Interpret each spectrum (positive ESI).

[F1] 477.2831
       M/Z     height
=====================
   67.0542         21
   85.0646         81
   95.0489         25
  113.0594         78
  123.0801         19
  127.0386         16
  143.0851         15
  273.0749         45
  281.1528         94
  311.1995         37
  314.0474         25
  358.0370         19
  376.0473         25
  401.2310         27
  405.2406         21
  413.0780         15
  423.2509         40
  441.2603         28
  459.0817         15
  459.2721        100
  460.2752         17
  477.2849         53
Losses from the precursor: H2O to 459.2721, 3 H2O to 423.2509. Main product ions: 459.2721 C27H39O6+, 423.2509 C27H35O4+, 113.0594 C6H9O2+, 85.0646 C5H9O+. C27H41O7+; most likely C27H40O7 as [M+H]+. No structure assigned. Confidence 0.75. tR 4.8 min.

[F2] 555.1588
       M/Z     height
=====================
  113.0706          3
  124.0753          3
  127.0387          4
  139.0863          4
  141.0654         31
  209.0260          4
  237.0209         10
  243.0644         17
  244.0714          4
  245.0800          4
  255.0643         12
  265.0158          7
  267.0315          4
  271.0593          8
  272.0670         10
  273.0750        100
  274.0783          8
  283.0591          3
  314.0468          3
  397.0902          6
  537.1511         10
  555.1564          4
Fragments with one fitting formula: 141.0654 C6H9N2O2+. Candidate ion formulas, none certain: C27H27N2O11+ 0.44. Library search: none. tR 4.8 min.

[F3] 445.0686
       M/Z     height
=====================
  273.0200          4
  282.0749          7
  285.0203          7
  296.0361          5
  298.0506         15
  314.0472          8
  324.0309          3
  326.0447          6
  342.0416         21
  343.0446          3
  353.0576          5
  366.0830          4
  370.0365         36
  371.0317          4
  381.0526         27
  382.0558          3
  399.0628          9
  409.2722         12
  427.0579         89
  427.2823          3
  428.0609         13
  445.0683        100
Losses from the precursor: H2O to 427.0579, CH2O2 + H2O to 381.0526, C2H5NO2 to 370.0365. Fragment formulas: 427.0579 C20H15N2O7S+, 381.0526 C19H13N2O5S+, 370.0365 C18H12NO6S+, 342.0416 C17H12NO5S+. Tentative composition C20H17N2O8S+. Confidence 0.59. tR 4.8 min.

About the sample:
Source: Alternaria
MS platform: Q Exactive
Method: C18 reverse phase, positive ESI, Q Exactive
Time: 3 weeks
Material: fungal culture extract
Extract: ethyl acetate
Dataset: Chemical and Genetic Fungal Diversity
Keywords: LCMS, ALTERNARIA
MassIVE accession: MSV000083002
